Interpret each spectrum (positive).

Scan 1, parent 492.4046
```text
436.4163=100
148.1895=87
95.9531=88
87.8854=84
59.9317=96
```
Ion formula probably C30H54NO4+. Some main peaks are unassigned, so the spectrum may be mixed. Eluted at 1767 s. CE 23.

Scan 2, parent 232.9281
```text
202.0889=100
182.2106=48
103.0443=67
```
Ion formula probably C5H3ClNaO5S+. Another ion of the same compound would help confirm this. Eluted at 1799 s. CE 23.

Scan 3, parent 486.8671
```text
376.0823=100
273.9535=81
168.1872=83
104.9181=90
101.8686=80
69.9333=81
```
Likely inorganic or metal-containing ion. Estimated probability 0.65. Eluted at 1784 s. CE 23.

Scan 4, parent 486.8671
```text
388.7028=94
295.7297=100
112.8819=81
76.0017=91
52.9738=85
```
Likely inorganic or metal-containing ion. Estimated probability 0.65. Eluted at 1725 s. CE 23.

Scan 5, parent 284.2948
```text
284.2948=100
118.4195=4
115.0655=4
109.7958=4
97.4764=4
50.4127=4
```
Ion formula probably C18H38NO+. A better scan would help confirm this. Eluted at 1759 s. CE 23.

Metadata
Source: Homo sapiens
Mass spectrometer: Thermo Orbitrap Exploris 240
This injection: time: 72 hours post infection; material: cultured fibroblast cells; treatment: mock infection; strain: HFF-hTERT fibroblasts; infection status: Uninfected
Study: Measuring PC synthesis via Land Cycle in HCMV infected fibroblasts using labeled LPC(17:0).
